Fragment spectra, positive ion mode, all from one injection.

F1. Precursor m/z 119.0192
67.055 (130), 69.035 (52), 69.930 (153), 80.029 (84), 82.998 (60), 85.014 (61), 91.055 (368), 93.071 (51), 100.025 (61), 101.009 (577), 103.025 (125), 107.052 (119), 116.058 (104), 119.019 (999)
Probably not a sample metabolite as such: magnesium adduct ion, MgC2H7O4+. Confidence 0.60. CE 27.5.

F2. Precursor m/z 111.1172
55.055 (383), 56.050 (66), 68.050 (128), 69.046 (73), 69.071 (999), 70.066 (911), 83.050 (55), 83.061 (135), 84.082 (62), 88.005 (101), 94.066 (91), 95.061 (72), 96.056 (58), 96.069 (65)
Losses from the precursor: C3H6 to 69.071, C4H8 to 55.055. CE 27.5.

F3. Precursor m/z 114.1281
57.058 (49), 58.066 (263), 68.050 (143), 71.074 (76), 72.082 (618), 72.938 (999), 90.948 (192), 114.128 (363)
Best ion formula, uncertain: C7H16N+. CE 27.5.

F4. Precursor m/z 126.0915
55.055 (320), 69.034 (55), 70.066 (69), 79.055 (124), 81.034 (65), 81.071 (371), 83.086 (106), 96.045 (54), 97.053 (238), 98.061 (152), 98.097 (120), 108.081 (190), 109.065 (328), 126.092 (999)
C7H12NO+; most likely C7H11NO as [M+H]+. No structure assigned. Confidence 0.85. CE 27.5.
Ranked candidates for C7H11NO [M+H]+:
4-ethyl-3-methyl-1,2-dihydropyrrol-5-one, CCC1=C(C)CNC1=O 0.16
4-propyl-1,2-dihydropyrrol-5-one, CCCC1=CCNC1=O 0.08
other 0.76
Fragment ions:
55.055 = C4H7+ loss of C3H5NO
69.034 = C4H5O+ loss of C3H7N
70.066 = C4H8N+ loss of C3H4O
79.055 = C6H7+ loss of CH5NO
81.034 = C5H5O+ loss of C2H7N
81.071 = C6H9+ loss of CH3NO
83.086 = C6H11+ loss of HNCO
96.045 = C5H6NO+ loss of C2H6
98.061 = C5H8NO+ loss of C2H4
98.097 = C6H12N+ loss of CO
108.081 = C7H10N+ loss of H2O
109.065 = C7H9O+ loss of NH3
126.092 = precursor

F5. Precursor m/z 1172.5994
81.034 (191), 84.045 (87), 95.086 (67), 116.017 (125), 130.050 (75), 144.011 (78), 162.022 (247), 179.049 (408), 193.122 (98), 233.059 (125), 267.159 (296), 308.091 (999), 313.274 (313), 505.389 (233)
Fragments with one fitting formula: 130.050 C5H8NO3+, 95.086 C7H11+. CE 27.5.

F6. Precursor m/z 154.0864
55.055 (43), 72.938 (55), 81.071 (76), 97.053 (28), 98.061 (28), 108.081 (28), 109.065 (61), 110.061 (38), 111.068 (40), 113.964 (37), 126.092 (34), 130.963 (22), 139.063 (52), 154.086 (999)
C8H12NO2+; most likely C8H11NO2 as [M+H]+. No structure assigned. Confidence 0.85. CE 27.5.
Fragment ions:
55.055 = C4H7+ loss of C4H5NO2
81.071 = C6H9+ loss of C2H3NO2
98.061 = C5H8NO+ loss of C3H4O
108.081 = C7H10N+ loss of CH2O2
109.065 = C7H9O+ loss of CH3NO
110.061 = C6H8NO+ loss of C2H4O
126.092 = C7H12NO+ loss of CO
139.063 = C7H9NO2+•
154.086 = precursor

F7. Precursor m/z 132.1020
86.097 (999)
Tentatively Leucine, CC(C)CC(N)C(=O)O or a related isomer (C6H13NO2, [M+H]+). Confidence 0.56. CE 27.5.
Ranked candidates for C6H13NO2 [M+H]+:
Leucine, CC(C)CC(N)C(=O)O 0.56
Isoleucine, CCC(C)C(N)C(=O)O 0.08
other 0.36
Fragment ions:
86.097 = C5H12N+ loss of CH2O2

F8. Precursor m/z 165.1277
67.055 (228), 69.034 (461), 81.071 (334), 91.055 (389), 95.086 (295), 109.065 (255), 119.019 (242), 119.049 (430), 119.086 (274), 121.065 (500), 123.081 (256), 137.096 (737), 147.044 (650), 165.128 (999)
Losses from the precursor: C2H4 to 137.096, C3H6 to 123.081, C2H6O to 119.086, C4H8 to 109.065. Fragments with one fitting formula: 137.096 C9H13O+, 123.081 C8H11O+, 121.065 C8H9O+, 119.086 C9H11+, 109.065 C7H9O+, 95.086 C7H11+. CE 27.5.

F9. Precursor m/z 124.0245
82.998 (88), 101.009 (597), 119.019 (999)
Probably not a sample metabolite as such: magnesium adduct ion, MgC4H6NO2+. Confidence 0.91. CE 27.5.

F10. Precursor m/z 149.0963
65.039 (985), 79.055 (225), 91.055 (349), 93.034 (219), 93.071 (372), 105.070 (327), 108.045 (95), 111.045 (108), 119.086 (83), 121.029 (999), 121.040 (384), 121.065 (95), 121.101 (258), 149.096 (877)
The ion is C10H13O+. Confidence 1.00. CE 27.5.
Fragment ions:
65.039 = C5H5+ loss of C5H8O
79.055 = C6H7+ loss of C4H6O
91.055 = C7H7+ loss of C3H6O
93.034 = C6H5O+ loss of C4H8
93.071 = C7H9+ loss of C3H4O
105.070 = C8H9+ loss of C2H4O
119.086 = C9H11+ loss of CH2O
121.065 = C8H9O+ loss of C2H4
121.101 = C9H13+ loss of CO
149.096 = precursor

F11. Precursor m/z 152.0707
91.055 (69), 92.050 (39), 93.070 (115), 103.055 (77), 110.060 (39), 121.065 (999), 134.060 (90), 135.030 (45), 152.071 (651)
The ion is C8H10NO2+. CE 27.5.

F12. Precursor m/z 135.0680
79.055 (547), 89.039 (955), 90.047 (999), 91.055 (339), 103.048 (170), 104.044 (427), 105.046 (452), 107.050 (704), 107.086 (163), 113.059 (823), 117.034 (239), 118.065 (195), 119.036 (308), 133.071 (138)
Losses from the precursor: CH3NO to 90.047. Fragments with one fitting formula: 119.036 C5H3N4+, 118.065 C8H8N+, 107.050 C7H7O+, 91.055 C7H7+. CE 27.5.

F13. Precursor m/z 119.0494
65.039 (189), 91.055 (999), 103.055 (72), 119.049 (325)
The ion is C8H7O+. Confidence 1.00. CE 27.5.
Ranked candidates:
Phenylacetic acid, O=C(O)Cc1ccccc1 as [M+H-H2O]+ 0.30
4-ethenylidenecyclohexa-2,5-dien-1-one, C=C=C1C=CC(=O)C=C1 as [M+H]+ 0.04
other 0.66
Fragment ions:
65.039 = C5H5+ loss of C3H2O
91.055 = C7H7+ loss of CO
119.049 = precursor

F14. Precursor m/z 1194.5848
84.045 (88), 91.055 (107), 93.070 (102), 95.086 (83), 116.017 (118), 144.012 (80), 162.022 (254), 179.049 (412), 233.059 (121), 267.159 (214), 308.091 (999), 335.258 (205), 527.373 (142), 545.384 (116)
Fragments with one fitting formula: 95.086 C7H11+, 93.070 C7H9+, 91.055 C7H7+. CE 27.5.

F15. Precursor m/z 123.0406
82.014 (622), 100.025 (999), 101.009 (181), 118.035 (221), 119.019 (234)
Probably not a sample metabolite as such: magnesium adduct ion, MgC4H7N2O+. Confidence 0.82. CE 27.5.

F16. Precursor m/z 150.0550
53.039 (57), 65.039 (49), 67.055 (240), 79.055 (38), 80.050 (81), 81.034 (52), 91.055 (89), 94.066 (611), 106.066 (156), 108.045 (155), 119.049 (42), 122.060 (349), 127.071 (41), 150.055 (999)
Likely Pyridoxal, Cc1ncc(CO)c(C=O)c1O (C8H9NO3, [M+H-H2O]+). Class: Pyridines and derivatives. Confidence 0.74. CE 27.5.
Ranked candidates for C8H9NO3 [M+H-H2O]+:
Pyridoxal, Cc1ncc(CO)c(C=O)c1O 0.74
other 0.26
Fragment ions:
53.039 = C4H5+ loss of C4H3NO2
65.039 = C5H5+ loss of C3H3NO2
67.055 = C5H7+ loss of C3HNO2
79.055 = C6H7+ loss of C2HNO2
80.050 = C5H6N+ loss of C3H2O2
81.034 = C5H5O+ loss of C3H3NO
91.055 = C7H7+ loss of CHNO2
94.066 = C6H8N+ loss of C2O2
106.066 = C7H8N+ loss of CO2
108.045 = C6H6NO+ loss of C2H2O
122.060 = C7H8NO+ loss of CO
150.055 = precursor

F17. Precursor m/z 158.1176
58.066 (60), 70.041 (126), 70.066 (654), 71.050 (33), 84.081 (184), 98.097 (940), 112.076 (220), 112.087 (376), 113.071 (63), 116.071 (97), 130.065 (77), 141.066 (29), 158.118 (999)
C8H16NO2+; most likely C8H15NO2 as [M+H]+. No structure assigned. Confidence 0.84. CE 27.5.
Fragment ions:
58.066 = C3H8N+
70.066 = C4H8N+ loss of C4H8O2
84.081 = C5H10N+ loss of C3H6O2
98.097 = C6H12N+ loss of C2H4O2
112.076 = C6H10NO+ loss of C2H6O
116.071 = C5H10NO2+ loss of C3H6
158.118 = precursor

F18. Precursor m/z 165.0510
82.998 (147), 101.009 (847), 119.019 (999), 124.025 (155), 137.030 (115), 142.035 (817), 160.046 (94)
Probably not a sample metabolite as such: magnesium adduct ion, MgC6H9N2O2+. Confidence 0.65. CE 27.5.

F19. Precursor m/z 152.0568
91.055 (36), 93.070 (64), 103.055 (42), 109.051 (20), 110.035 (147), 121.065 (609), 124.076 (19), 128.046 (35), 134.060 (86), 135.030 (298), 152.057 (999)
The ion is C5H6N5O+. CE 27.5.

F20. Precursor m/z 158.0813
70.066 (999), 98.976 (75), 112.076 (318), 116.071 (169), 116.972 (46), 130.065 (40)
Likely N-acetylproline, CC(=O)N1CCCC1C(=O)O (C7H11NO3, [M+H]+). Class: Carboxylic acids and derivatives. Confidence 0.80. CE 27.5.
Ranked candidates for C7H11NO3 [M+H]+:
N-acetylproline, CC(=O)N1CCCC1C(=O)O 0.80
other 0.20
Fragment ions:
70.066 = C4H8N+ pyrrolinium (proline/pyrrolidine immonium)
112.076 = C6H10NO+ loss of CH2O2
116.071 = C5H10NO2+ loss of C2H2O

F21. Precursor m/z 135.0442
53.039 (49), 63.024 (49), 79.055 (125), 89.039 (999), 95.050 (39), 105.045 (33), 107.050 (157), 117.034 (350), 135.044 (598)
C8H7O2+; most likely C8H6O2 as [M+H]+. No structure assigned. Confidence 0.83. CE 27.5.
Fragment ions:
53.039 = C4H5+ loss of C4H2O2
63.024 = C5H3+ loss of C3H4O2
79.055 = C6H7+ loss of C2O2
89.039 = C7H5+ loss of CH2O2
107.050 = C7H7O+ loss of CO
117.034 = C8H5O+ loss of H2O
135.044 = precursor

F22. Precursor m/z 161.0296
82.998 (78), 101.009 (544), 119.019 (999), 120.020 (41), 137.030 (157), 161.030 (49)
Probably not a sample metabolite as such: magnesium adduct ion, MgC4H9O5+. Confidence 0.83. CE 27.5.

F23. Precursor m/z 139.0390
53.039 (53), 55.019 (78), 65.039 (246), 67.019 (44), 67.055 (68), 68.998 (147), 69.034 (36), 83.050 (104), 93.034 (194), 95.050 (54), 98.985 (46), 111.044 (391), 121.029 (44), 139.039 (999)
C7H7O3+; most likely C7H6O3 as [M+H]+. No structure assigned. Confidence 0.86. CE 27.5.
Ranked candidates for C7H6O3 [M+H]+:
3,6-dihydroxycyclohepta-2,4,6-trien-1-one, O=c1cc(O)ccc(O)c1 0.14
6-methyl-4-oxopyran-2-carbaldehyde, Cc1cc(=O)cc(C=O)o1 0.10
2-ethenyl-3-hydroxypyran-4-one, C=Cc1occc(=O)c1O 0.06
3-ethenyl-4-hydroxypyran-2-one, C=Cc1c(O)ccoc1=O 0.04
other 0.66
Fragment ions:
53.039 = C4H5+ loss of C3H2O3
55.019 = C3H3O+ loss of C4H4O2
65.039 = C5H5+ loss of C2H2O3
67.019 = C4H3O+ loss of C3H4O2
67.055 = C5H7+ loss of C2O3
68.998 = C3HO2+ loss of C4H6O
69.034 = C4H5O+ loss of C3H2O2
83.050 = C5H7O+ loss of C2O2
93.034 = C6H5O+ loss of CH2O2
95.050 = C6H7O+ loss of CO2
111.044 = C6H7O2+ loss of CO
121.029 = C7H5O2+ loss of H2O
139.039 = precursor

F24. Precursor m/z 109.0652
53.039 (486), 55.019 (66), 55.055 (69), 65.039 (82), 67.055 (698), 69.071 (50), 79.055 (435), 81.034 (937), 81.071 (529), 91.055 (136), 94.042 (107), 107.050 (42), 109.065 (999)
C7H9O+; most likely C7H8O as [M+H]+. No structure assigned. Confidence 0.87. CE 27.5.
Fragment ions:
53.039 = C4H5+ loss of C3H4O
55.019 = C3H3O+ loss of C4H6
55.055 = C4H7+ loss of C3H2O
65.039 = C5H5+ loss of C2H4O
67.055 = C5H7+ loss of C2H2O
79.055 = C6H7+ loss of CH2O
81.034 = C5H5O+ loss of C2H4
81.071 = C6H9+ loss of CO
91.055 = C7H7+ loss of H2O
94.042 = C6H6O+•
109.065 = precursor

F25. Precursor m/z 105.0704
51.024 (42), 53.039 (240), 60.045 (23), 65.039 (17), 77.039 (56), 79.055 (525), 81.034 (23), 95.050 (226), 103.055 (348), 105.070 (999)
Losses from the precursor: C2H4 to 77.039. Fragments with one fitting formula: 103.055 C8H7+. CE 27.5.

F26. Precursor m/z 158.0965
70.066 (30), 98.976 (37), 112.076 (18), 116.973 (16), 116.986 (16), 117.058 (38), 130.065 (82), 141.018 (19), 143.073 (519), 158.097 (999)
C11H12N+; most likely C11H11N as [M+H]+. No structure assigned. Confidence 0.86. CE 27.5.
Fragment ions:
70.066 = C4H8N+ loss of C7H4
130.065 = C9H8N+ loss of C2H4
143.073 = C10H9N+•
158.097 = precursor

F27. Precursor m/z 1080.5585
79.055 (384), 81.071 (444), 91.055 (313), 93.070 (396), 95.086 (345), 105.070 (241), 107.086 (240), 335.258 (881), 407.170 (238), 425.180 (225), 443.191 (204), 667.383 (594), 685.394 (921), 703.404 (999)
C51H86NO23+; most likely C51H82O23 as [M+NH4]+. No structure assigned. Confidence 0.79. CE 27.5.
Fragment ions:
79.055 = C6H7+
81.071 = C6H9+
91.055 = C7H7+
93.070 = C7H9+
95.086 = C7H11+
105.070 = C8H9+
107.086 = C8H11+
335.258 = C21H35O3+
407.170 = C21H27O8+
425.180 = C21H29O9+
443.191 = C21H31O10+

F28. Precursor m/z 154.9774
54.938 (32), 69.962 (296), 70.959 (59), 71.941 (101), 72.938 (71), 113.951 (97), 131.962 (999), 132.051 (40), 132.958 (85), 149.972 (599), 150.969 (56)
Reads as inorganic or metal-containing ion. Confidence 0.80. CE 27.5.

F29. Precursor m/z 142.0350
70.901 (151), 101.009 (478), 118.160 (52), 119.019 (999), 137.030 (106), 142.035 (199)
Probably not a sample metabolite as such: magnesium adduct ion, MgC4H8NO3+. Confidence 0.95. CE 27.5.

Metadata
Study organism: Tamarindus indica
Acquired on: Q Exactive
Data set: Reference metabolome of Tamarindus indica, several tissues, redundant spectra removed
